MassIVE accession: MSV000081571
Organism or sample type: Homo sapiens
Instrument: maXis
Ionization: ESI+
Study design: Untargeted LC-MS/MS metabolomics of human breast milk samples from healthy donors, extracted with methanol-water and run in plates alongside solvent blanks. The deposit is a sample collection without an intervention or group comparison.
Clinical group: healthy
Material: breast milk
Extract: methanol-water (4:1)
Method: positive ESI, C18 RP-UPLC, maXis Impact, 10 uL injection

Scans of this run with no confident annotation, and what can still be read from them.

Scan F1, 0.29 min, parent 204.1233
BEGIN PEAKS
84.0816 ... 34
85.0277 ... 999 (C4H5O2+)
86.0298 ... 32
113.0093 ... 24
129.0769 ... 75
144.1018 ... 232 (C7H14NO2+ (C2H4O2 lost))
145.1015 ... 24
191.0947 ... 22
199.0429 ... 24
204.1215 ... 113 (C9H18NO4+ precursor)
END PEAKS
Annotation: Composition C9H18NO4+; not identified further. A better scan would help confirm this. Estimated probability 0.97.

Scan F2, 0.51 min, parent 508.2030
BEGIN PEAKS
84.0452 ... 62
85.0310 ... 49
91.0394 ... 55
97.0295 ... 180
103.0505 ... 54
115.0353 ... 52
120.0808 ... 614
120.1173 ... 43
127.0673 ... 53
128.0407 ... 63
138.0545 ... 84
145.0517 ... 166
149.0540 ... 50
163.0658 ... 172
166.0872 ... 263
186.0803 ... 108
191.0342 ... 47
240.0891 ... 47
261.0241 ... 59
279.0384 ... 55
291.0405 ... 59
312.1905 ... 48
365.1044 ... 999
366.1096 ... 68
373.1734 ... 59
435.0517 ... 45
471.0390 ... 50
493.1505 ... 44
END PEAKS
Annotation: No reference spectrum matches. No confident formula. By mass alone: 120.0808 C8H10N+, 91.0394 C3H7O3+, 84.0452 C4H6NO+. Possible markers: 120.0808 (phenylalanine immonium).

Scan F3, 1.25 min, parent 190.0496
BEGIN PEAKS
89.0400 ... 101
97.0305 ... 36
107.0502 ... 53
116.0505 ... 279
116.9474 ... 59
117.0528 ... 80
124.9746 ... 35
126.9240 ... 37
130.0673 ... 42
135.0453 ... 33
144.0434 ... 329 (C9H6NO+ (CH2O2 lost))
145.0177 ... 32
145.0444 ... 67
152.9556 ... 36
153.0335 ... 48
162.0550 ... 999 (C9H8NO2+ (CO lost))
163.0571 ... 75
END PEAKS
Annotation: Likely Kynurenic acid, O=C(O)c1cc(=O)c2ccccc2[nH]1 (C10H7NO3, [M+H]+). A better scan would help confirm this. Estimated probability 0.74.
Candidates for C10H7NO3 [M+H]+, with the chance of each: Kynurenic acid, O=C(O)c1cc(=O)c2ccccc2[nH]1 74%; 8-hydroxy-2-quinolinecarboxylic acid, O=C(O)c1ccc2cccc(O)c2n1 3%; none of these 23%

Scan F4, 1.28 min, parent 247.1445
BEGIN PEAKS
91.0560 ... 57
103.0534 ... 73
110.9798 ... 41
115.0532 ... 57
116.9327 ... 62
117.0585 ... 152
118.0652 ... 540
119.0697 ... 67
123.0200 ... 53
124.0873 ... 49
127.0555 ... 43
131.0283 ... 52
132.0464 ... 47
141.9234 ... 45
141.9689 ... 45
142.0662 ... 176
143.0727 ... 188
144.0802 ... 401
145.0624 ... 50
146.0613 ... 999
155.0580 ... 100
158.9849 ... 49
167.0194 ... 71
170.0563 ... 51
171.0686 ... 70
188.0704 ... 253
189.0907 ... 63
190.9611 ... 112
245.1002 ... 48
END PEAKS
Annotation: Ion formula probably C14H19N2O2+. A better scan would help confirm this.

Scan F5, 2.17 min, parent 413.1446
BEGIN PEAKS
102.0545 ... 59 (C4H8NO2+)
136.0622 ... 941 (C5H6N5+ protonated adenine)
162.0410 ... 999 (C6H4N5O+)
163.0484 ... 53
196.9110 ... 56
217.0310 ... 63
217.0749 ... 53
219.0129 ... 51 (C7H7O8+)
263.0864 ... 55 (C9H15N2O7+)
281.0995 ... 239 (C10H13N6O4+ (piece *n1cnc2c(NC(=O)NC(C(=O)O)C(C)O)ncnc21))
295.3154 ... 70
317.3872 ... 59
337.1997 ... 51
350.8665 ... 49
357.0508 ... 60
357.2327 ... 54
END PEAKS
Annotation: Likely N6-Threonylcarbamoyladenosine, CC(O)C(NC(=O)Nc1ncnc2c1ncn2C1OC(CO)C(O)C1O)C(=O)O (C15H20N6O8, [M+H]+). Class: Purine nucleosides. Estimated probability 0.73.
Candidates for C15H20N6O8 [M+H]+, with the chance of each: N6-Threonylcarbamoyladenosine, CC(O)C(NC(=O)Nc1ncnc2c1ncn2C1OC(CO)C(O)C1O)C(=O)O 73%; none of these 27%

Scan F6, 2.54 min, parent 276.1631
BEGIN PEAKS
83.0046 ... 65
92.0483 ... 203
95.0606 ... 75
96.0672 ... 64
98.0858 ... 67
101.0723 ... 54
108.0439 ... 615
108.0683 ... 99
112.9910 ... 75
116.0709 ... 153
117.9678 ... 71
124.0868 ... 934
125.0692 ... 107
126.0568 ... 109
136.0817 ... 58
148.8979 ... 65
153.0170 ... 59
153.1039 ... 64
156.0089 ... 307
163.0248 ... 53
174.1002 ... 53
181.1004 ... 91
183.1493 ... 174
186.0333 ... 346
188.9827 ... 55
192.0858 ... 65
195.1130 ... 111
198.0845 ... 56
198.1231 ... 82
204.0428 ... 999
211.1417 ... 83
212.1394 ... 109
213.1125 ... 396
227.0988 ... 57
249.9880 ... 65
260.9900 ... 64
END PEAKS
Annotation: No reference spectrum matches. No confident formula. By mass alone: 116.0709 C5H10NO2+.

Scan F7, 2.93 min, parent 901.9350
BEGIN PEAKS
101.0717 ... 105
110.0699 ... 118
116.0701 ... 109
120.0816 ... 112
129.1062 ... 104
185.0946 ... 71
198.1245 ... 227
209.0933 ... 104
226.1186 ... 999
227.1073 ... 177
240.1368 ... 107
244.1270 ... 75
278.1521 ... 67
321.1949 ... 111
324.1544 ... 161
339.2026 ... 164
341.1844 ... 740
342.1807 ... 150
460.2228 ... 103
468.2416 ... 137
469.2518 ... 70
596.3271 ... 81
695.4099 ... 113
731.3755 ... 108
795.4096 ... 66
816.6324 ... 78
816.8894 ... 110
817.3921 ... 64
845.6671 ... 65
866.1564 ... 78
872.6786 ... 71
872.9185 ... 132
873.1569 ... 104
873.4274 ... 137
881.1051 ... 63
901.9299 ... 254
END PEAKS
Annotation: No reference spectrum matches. No confident formula. By mass alone: 116.0701 C5H10NO2+, 101.0717 C4H9N2O+.

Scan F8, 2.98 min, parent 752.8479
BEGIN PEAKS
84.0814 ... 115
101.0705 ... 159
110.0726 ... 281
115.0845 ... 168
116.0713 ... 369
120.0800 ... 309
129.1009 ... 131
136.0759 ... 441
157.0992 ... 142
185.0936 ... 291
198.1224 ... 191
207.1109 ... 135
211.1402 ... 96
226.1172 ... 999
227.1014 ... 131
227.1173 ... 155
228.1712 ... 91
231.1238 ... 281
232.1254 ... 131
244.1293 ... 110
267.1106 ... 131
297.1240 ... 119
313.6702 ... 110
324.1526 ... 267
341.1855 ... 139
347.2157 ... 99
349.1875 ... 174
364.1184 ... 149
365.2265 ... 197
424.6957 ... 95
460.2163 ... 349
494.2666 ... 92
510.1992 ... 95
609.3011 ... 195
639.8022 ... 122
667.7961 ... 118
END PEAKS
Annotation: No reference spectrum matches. No confident formula. By mass alone: 136.0759 C8H10NO+, 120.0800 C8H10N+, 116.0713 C5H10NO2+, 101.0705 C4H9N2O+, 84.0814 C5H10N+. Possible markers: 136.0759 (tyrosine immonium), 120.0800 (phenylalanine immonium).

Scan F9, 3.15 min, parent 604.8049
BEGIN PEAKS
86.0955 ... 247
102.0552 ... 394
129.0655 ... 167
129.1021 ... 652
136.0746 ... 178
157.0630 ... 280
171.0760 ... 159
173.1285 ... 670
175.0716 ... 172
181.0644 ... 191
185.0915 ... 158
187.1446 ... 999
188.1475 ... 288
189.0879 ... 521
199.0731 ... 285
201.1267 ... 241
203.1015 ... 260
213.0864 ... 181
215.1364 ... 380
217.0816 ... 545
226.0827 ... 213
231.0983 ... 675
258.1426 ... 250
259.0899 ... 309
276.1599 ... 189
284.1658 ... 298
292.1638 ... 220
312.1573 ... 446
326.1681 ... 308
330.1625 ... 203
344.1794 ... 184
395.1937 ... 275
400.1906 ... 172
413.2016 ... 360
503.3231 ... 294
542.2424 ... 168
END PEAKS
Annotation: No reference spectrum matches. No confident formula. By mass alone: 171.0760 C7H11N2O3+, 129.1021 C6H13N2O+, 129.0655 C5H9N2O2+, 102.0552 C4H8NO2+, 86.0955 C5H12N+. Possible markers: 86.0955 (leucine or isoleucine immonium).

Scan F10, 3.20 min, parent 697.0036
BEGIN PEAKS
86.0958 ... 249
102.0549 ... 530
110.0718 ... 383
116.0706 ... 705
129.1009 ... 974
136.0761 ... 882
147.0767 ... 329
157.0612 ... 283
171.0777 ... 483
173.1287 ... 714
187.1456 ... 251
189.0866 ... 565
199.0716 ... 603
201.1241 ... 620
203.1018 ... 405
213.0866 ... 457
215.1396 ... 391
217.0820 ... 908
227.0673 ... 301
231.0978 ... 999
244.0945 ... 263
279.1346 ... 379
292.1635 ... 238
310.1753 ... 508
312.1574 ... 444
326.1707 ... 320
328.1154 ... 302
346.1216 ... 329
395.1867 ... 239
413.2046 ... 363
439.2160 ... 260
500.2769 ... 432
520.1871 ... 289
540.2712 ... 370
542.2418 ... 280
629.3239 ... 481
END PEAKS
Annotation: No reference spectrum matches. No confident formula. By mass alone: 136.0761 C8H10NO+, 116.0706 C5H10NO2+, 102.0549 C4H8NO2+, 86.0958 C5H12N+. Possible markers: 136.0761 (tyrosine immonium), 86.0958 (leucine or isoleucine immonium).

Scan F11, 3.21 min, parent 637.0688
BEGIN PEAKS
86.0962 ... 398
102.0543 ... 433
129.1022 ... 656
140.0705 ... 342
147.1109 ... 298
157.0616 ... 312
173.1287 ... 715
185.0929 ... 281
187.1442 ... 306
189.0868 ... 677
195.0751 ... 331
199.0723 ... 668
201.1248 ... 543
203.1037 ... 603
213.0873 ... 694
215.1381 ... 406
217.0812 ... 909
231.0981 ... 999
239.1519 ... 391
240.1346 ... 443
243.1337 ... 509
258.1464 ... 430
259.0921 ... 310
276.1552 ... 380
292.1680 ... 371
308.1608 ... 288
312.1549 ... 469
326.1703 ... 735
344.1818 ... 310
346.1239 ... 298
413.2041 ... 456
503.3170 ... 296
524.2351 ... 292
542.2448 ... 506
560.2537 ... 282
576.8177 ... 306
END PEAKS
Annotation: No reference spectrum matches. No confident formula. By mass alone: 140.0705 C7H10NO2+, 129.1022 C6H13N2O+, 102.0543 C4H8NO2+, 86.0962 C5H12N+. Possible markers: 86.0962 (leucine or isoleucine immonium).

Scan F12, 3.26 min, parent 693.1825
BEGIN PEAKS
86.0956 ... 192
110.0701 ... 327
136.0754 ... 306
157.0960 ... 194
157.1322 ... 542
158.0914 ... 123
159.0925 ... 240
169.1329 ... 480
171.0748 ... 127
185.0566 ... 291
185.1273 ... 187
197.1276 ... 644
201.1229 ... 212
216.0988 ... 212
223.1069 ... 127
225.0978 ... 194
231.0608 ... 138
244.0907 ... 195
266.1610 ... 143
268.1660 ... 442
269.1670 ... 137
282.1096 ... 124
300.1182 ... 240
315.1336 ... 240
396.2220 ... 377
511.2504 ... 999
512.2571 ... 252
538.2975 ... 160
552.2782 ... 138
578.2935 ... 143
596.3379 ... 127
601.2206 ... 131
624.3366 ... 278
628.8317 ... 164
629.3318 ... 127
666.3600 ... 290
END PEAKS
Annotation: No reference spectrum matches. No confident formula. By mass alone: 158.0914 C6H12N3O2+, 86.0956 C5H12N+. Possible markers: 86.0956 (leucine or isoleucine immonium).

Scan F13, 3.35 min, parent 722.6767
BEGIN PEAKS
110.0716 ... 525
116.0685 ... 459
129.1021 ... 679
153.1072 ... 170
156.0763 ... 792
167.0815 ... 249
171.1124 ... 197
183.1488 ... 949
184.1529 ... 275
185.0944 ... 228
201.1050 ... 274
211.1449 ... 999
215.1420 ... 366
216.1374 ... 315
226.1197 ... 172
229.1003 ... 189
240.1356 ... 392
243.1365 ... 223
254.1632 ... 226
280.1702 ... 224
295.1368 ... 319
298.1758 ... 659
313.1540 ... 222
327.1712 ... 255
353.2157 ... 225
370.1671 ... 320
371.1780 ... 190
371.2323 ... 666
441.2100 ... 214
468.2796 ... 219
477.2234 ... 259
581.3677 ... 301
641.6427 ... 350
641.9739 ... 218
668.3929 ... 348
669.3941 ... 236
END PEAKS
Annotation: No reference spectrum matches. Candidate ion formulas, none certain: C44H88N3O4+ (71% of fragment height). By mass alone: 156.0763 C6H10N3O2+.

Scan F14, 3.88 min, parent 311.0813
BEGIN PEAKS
92.0491 ... 77 (C6H6N+ (piece *c1ccc(N)cc1))
108.0441 ... 396 (C6H6NO+)
109.0490 ... 23
127.0498 ... 51 (C5H7N2O2+)
141.0529 ... 74
154.0619 ... 124 (C8H10O3+•)
155.0685 ... 41
156.0109 ... 215 (C6H6NO2S+ (piece *S(=O)(=O)c1ccc(N)cc1))
156.0766 ... 999 (C6H10N3O2+ (piece *Nc1cc(OC)nc(OC)n1))
157.0169 ... 21
157.0791 ... 50
173.0583 ... 142 (C9H7N3O+•)
218.0231 ... 70 (C6H8N3O4S+ (piece *S(=O)(=O)Nc1cc(OC)nc(OC)n1))
230.0793 ... 45
245.1039 ... 122 (C12H13N4O2+ (H2O2S lost))
311.0811 ... 132 (C12H15N4O4S+ precursor)
END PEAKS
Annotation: Likely Sulfadimethoxine, COc1cc(NS(=O)(=O)c2ccc(N)cc2)nc(OC)n1 (C12H14N4O4S, [M+H]+). Estimated probability 0.78.
Candidates for C12H14N4O4S [M+H]+, with the chance of each: Sulfadimethoxine, COc1cc(NS(=O)(=O)c2ccc(N)cc2)nc(OC)n1 78%; sulphamoprine, COc1cc(OC)nc(NS(=O)(=O)c2ccc(N)cc2)n1 9%; Sulfadoxine, COc1ncnc(NS(=O)(=O)c2ccc(N)cc2)c1OC 5%; none of these 8%

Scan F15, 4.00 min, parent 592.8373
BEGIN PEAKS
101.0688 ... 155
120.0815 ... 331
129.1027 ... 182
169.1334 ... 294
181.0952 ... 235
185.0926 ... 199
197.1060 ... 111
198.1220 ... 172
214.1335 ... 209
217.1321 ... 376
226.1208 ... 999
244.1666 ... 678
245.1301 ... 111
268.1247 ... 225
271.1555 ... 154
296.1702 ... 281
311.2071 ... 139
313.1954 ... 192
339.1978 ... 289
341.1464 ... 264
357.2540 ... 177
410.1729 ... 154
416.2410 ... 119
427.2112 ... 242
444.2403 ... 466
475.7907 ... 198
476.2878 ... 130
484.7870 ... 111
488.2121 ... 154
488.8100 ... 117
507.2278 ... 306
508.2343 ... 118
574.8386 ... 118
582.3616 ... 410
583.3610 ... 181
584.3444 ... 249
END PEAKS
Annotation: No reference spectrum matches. No confident formula. By mass alone: 169.1334 C9H17N2O+, 129.1027 C6H13N2O+, 120.0815 C8H10N+. Possible markers: 120.0815 (phenylalanine immonium).

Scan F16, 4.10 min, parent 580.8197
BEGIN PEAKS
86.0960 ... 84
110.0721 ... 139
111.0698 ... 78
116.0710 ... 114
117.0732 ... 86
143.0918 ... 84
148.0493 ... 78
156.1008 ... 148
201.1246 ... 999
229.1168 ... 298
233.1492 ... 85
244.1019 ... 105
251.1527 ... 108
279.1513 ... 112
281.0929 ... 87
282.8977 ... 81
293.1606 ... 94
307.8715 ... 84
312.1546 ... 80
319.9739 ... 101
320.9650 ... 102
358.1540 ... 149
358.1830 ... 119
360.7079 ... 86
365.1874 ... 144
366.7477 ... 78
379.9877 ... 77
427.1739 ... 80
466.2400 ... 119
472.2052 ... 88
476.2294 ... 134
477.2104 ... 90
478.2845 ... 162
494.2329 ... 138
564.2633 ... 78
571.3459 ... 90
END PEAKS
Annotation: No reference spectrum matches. No confident formula. By mass alone: 143.0918 C5H11N4O+, 116.0710 C5H10NO2+, 86.0960 C5H12N+.
